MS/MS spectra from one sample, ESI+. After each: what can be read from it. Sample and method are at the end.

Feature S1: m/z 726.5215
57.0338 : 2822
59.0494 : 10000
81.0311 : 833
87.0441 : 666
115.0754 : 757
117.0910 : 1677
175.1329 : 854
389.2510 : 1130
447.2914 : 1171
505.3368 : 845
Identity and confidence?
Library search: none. Formula: undetermined. By mass alone: 117.0910 C6H13O2+, 115.0754 C6H11O2+, 87.0441 C4H7O2+, 59.0494 C3H7O+, 57.0338 C3H5O+. Retention time: 3.6 min.

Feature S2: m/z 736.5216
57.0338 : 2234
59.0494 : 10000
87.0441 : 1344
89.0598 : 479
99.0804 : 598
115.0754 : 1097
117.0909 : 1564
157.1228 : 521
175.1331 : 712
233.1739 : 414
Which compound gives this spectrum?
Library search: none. Candidate ion formulas, none certain: C38H74NO12+, score 0.10. By mass alone: 157.1228 C9H17O2+, 117.0909 C6H13O2+, 115.0754 C6H11O2+, 99.0804 C6H11O+, 87.0441 C4H7O2+, 59.0494 C3H7O+, 57.0338 C3H5O+. Retention time: 4.4 min.

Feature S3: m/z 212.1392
70.0652 : 2297 C4H8N+
81.0448 : 3325 C4H5N2+
86.0964 : 2360 C5H12N+
114.0662 : 1833 C4H8N3O+
125.0710 : 7305 C6H9N2O+
125.1073 : 1210 C7H13N2+
153.0655 : 1079 C7H9N2O2+
166.1341 : 897 C9H16N3+
195.0766 : 10000
212.1409 : 4236 C10H18N3O2+ (precursor)
Identity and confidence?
Likely formula C10H17N3O2 ([M+H]+, ion C10H18N3O2+). Likely class: Carboxylic acids and derivatives. Retention time: 3.6 min.

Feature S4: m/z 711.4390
70.0652 : 5547 C4H8N+
84.0444 : 3699 C4H6NO+
86.0964 : 10000 C5H12N+
101.0709 : 2269 C4H9N2O+
129.0657 : 1209 C5H9N2O2+
131.1179 : 1919 C6H15N2O+
229.1546 : 1008 C11H21N2O3+
242.1498 : 2610 C11H20N3O3+
370.2083 : 2588
483.2925 : 1965 C22H39N6O6+
Best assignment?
Tentative composition C33H59N8O9+. Retention time: 2.4 min.

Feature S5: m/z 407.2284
70.0652 : 10000 C4H8N+
83.0603 : 1061 C4H7N2+
84.0444 : 1556 C4H6NO+
86.0964 : 2245 C5H12N+
98.0600 : 2247 C5H8NO+
126.0550 : 1254 C6H8NO2+
136.0757 : 1197 C8H10NO+
213.1233 : 2803 C10H17N2O3+
244.1290 : 1190 C10H18N3O4+
407.2320 : 2510 C20H31N4O5+ (precursor)
Identity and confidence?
Likely formula C20H30N4O5 ([M+H]+, ion C20H31N4O5+). Retention time: 0.9 min.
Ranked candidates for C20H30N4O5 [M+H]+: O=C(O)C1CCCN1C(=O)C1CCCN1C(=O)C1CCCN1C(=O)C1CCCN1 (in silico) (0.22); O=C(OC(=O)C1CCCN1C(=O)C1CCCN1)C1CCCN1C(=O)C1CCCN1 (0.03); other (0.75)

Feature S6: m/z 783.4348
70.0651 : 10000 C4H8N+
83.0603 : 1598 C4H7N2+
84.0443 : 4290 C4H6NO+
86.0963 : 3264 C5H12N+
101.0708 : 1333 C4H9N2O+
128.0817 : 2208 C5H10N3O+
129.0656 : 2198 C5H9N2O2+
183.1490 : 4897 C10H19N2O+
211.1438 : 1510 C11H19N2O2+
527.3185 : 1766
Annotation?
Likely formula C34H58N10O11 ([M+H]+, ion C34H59N10O11+). Likely class: Polypeptides. Retention time: 2.2 min.

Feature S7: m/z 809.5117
70.0652 : 10000 C4H8N+
86.0964 : 3704 C5H12N+
143.1179 : 1144 C7H15N2O+
157.0971 : 676 C7H13N2O2+
183.1492 : 2306 C10H19N2O+
211.1441 : 1227 C11H19N2O2+
229.1546 : 1873 C11H21N2O3+
298.1760 : 1409 C14H24N3O4+
526.3234 : 2172 C25H44N5O7+
581.3653 : 1292 C28H49N6O7+
Best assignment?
[M+H]+ of C39H68N8O10; a weak lead is CCC(C)C(NC(=O)C(N)CO)C(=O)NC(C(=O)N1CCCC1C(=O)NCC(=O)NC(CC(C)C)C(=O)N1CCCC1C(=O)NC(CC(C)C)C(=O)O)C(C)CC or something close to it. Retention time: 2.5 min.

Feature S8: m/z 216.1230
70.0652 : 4038 C4H8N+
72.0808 : 4512 C4H10N+
84.9595 : 2444
86.0963 : 3330 C5H12N+
133.9267 : 3479
151.9379 : 2590
170.1179 : 2751 C9H16NO2+
192.9478 : 2842
198.1124 : 3013 C10H16NO3+
216.1231 : 10000 C10H18NO4+ (precursor)
Best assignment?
Likely formula C10H17NO4 ([M+H]+, ion C10H18NO4+). Retention time: 6.7 min.

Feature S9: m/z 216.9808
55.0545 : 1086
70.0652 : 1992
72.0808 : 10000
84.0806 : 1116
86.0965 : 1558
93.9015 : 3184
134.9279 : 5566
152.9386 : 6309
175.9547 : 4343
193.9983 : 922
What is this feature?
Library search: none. Formula: undetermined. Retention time: 5.7 min.

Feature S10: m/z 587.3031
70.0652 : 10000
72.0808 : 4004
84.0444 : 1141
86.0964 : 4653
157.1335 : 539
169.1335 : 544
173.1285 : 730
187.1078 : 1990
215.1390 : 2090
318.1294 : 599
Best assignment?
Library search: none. Candidate ion formulas, none certain: C25H43N6O10+, score 0.71. The first would be C25H42N6O10 as [M+H]+. If C25H43N6O10+: main product ions: 318.1294 C12H20N3O7+, 215.1390 C10H19N2O3+, 187.1078 C8H15N2O3+, 173.1285 C8H17N2O2+, 169.1335 C9H17N2O+, 157.1335 C8H17N2O+, 86.0964 C5H12N+, 84.0444 C4H6NO+, 72.0808 C4H10N+, 70.0652 C4H8N+. Retention time: 2.2 min.

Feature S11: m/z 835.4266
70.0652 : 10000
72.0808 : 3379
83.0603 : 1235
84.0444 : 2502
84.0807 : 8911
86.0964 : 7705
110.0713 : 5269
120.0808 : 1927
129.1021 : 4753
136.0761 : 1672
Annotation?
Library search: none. Formula: undetermined. By mass alone: 136.0761 C8H10NO+, 129.1021 C6H13N2O+, 120.0808 C8H10N+, 110.0713 C5H8N3+, 86.0964 C5H12N+, 84.0807 C5H10N+, 84.0444 C4H6NO+, 83.0603 C4H7N2+, 72.0808 C4H10N+, 70.0652 C4H8N+. Commonly read as 136.0761 (tyrosine immonium), 120.0808 (phenylalanine immonium), 110.0713 (histidine immonium), though other structures fit. Retention time: 6.2 min.

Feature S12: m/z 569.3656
70.0652 : 10000 C4H8N+
72.0808 : 3779 C4H10N+
84.0443 : 2316 C4H6NO+
86.0964 : 8657 C5H12N+
196.1444 : 1581 C10H18N3O+
197.1284 : 1681 C10H17N2O2+
214.1548 : 1732 C10H20N3O2+
229.1545 : 3132 C11H21N2O3+
242.1497 : 1570 C11H20N3O3+
341.2179 : 3230 C16H29N4O4+
Best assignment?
Likely formula C27H48N6O7 ([M+H]+, ion C27H49N6O7+). Retention time: 2.4 min.

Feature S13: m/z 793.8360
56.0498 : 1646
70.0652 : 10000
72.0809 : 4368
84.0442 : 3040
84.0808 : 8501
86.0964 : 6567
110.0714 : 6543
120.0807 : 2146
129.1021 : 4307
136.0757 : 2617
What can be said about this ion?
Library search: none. Formula: undetermined. By mass alone: 136.0757 C8H10NO+, 129.1021 C6H13N2O+, 120.0807 C8H10N+, 110.0714 C5H8N3+, 86.0964 C5H12N+, 84.0808 C5H10N+, 84.0442 C4H6NO+, 72.0809 C4H10N+, 70.0652 C4H8N+, 56.0498 C3H6N+. Commonly read as 136.0757 (tyrosine immonium), 120.0807 (phenylalanine immonium), 110.0714 (histidine immonium), though other structures fit. Retention time: 6.3 min.

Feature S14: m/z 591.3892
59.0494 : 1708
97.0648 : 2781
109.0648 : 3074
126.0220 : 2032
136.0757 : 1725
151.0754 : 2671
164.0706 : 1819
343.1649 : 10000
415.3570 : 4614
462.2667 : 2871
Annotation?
Tentative composition C34H55O8+. Retention time: 3.1 min.

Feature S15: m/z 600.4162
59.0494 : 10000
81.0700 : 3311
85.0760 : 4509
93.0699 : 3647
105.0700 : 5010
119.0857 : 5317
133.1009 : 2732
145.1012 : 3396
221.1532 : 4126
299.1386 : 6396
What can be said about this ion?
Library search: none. Formula: undetermined. By mass alone: 145.1012 C11H13+, 133.1009 C10H13+, 119.0857 C9H11+, 105.0700 C8H9+, 93.0699 C7H9+, 85.0760 C4H9N2+, 81.0700 C6H9+, 59.0494 C3H7O+. Retention time: 3.4 min.

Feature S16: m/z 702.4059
58.0654 : 1851 C3H8N+
70.0652 : 780 C4H8N+
86.0964 : 2676 C5H12N+
91.0542 : 1650 C7H7+
116.0707 : 1166 C5H10NO2+
158.1176 : 864 C8H16NO2+
174.0914 : 908 C11H12NO+
287.1753 : 1769 C17H23N2O2+
333.1808 : 10000 C18H25N2O4+
474.2599 : 1490 C25H36N3O6+
Annotation?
Likely formula C36H55N5O9 ([M+H]+, ion C36H56N5O9+). Likely class: Carboxylic acids and derivatives. Retention time: 2.8 min.

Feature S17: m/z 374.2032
84.0444 : 6279 C4H6NO+
86.0964 : 10000 C5H12N+
87.0553 : 6006 C3H7N2O+
98.0237 : 2350 C4H4NO2+
101.0710 : 2415 C4H9N2O+
115.0502 : 2344 C4H7N2O2+
132.0768 : 4414 C4H10N3O2+
132.1019 : 3333 C6H14NO2+
226.0822 : 3049 C9H12N3O4+
243.1089 : 6787 C9H15N4O4+
What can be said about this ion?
[M+H]+ of C15H27N5O6; a weak lead is Asn-Gln-Ile, CCC(C)C(NC(=O)C(CCC(N)=O)NC(=O)C(N)CC(N)=O)C(=O)O or something close to it. Likely class: Polypeptides. Retention time: 1.8 min.
Ranked candidates for C15H27N5O6 [M+H]+: Asn-Gln-Ile, CCC(C)C(NC(=O)C(CCC(N)=O)NC(=O)C(N)CC(N)=O)C(=O)O (0.20); Asn-Gln-Leu, CC(C)CC(NC(=O)C(CCC(N)=O)NC(=O)C(N)CC(N)=O)C(=O)O (0.11); other (0.69)

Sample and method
Organism: Mus musculus
Mass spectrometer: Q Exactive
Treatment: Trypanosoma cruzi infection
Material: small intestine contents
Method: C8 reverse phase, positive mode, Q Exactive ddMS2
Time: 12 days post infection
Data set: Mice GIMap Small-Intestine Positive
MassIVE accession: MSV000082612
